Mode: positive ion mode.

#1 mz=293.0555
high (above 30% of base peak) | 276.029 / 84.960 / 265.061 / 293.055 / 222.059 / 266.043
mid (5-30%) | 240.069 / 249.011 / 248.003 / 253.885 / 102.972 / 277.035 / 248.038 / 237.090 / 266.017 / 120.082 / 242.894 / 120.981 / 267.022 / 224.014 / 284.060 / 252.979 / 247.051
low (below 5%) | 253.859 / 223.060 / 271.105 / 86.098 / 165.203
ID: Likely iron adduct ion: FeC10H18N2O3Na+. Confidence 0.80. Observed at 0.6 min.

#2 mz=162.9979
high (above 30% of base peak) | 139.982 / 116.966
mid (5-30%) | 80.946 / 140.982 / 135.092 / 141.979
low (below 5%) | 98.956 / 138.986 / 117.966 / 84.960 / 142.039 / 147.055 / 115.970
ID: Reads as inorganic or metal-containing ion. Confidence 0.80. Observed at 0.6 min.

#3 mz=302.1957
high (above 30% of base peak) | 302.196 [precursor] / 202.107 [C9H16NO4+ (C6H12O lost)] / 102.092 [C5H12NO+]
mid (5-30%) | 162.076 [C6H12NO4+ (C9H16O lost)] / 145.049 [C6H9O4+ (C9H19NO lost)] / 123.117 [C9H15+ (C6H13NO5 lost)] / 203.111 / 226.897 / 275.030
low (below 5%) | 81.071 [C6H9+] / 85.066 [C5H9O+] / 84.082 / 103.096 / 208.885 / 246.136 / 257.018
ID: Tentatively CC1(C)CC(O)CC(C)(C)N1CCOC(=O)CCC(=O)O (C15H27NO5, [M+H]+). Confidence 0.52. Observed at 0.6 min.
Chance of each structure for C15H27NO5 [M+H]+: CC1(C)CC(O)CC(C)(C)N1CCOC(=O)CCC(=O)O, p=0.52; none of these, p=0.48

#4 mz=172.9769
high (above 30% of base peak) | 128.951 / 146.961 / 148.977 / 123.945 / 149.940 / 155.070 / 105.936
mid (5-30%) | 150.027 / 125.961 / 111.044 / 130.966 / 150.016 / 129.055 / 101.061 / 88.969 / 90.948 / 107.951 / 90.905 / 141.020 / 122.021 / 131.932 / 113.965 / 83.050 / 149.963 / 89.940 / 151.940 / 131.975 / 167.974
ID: Reads as inorganic or metal-containing ion. Confidence 0.80. Observed at 0.6 min.

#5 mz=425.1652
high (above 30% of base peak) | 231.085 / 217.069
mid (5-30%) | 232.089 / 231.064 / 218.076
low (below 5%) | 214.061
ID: Ranked ion formulas (unconfirmed): C22H25N4O3S+ 0.19. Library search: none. Observed at 0.6 min.

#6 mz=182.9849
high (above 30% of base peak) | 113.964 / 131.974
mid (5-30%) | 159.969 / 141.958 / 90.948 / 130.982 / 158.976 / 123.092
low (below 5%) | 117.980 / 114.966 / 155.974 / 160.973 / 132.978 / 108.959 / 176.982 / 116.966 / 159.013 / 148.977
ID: Reads as inorganic or metal-containing ion. Confidence 0.80. Observed at 0.6 min.

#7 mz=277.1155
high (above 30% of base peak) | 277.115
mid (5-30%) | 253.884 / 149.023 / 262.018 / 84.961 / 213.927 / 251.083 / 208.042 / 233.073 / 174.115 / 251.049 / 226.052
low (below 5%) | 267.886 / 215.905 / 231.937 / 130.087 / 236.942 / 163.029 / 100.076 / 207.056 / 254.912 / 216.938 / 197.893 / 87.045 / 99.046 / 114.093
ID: Likely calcium adduct ion: CaC11H25O3S+. Confidence 0.55. Observed at 0.6 min.

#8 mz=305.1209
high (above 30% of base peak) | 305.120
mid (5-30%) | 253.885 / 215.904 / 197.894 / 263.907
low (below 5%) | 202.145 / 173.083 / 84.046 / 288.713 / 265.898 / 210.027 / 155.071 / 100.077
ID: Small ions: 100.077 C5H10NO+, 84.046 C4H6NO+. No formula scored well. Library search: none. Observed at 0.6 min.

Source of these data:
Organism: Homo sapiens
Acquired on: Q Exactive
Preparation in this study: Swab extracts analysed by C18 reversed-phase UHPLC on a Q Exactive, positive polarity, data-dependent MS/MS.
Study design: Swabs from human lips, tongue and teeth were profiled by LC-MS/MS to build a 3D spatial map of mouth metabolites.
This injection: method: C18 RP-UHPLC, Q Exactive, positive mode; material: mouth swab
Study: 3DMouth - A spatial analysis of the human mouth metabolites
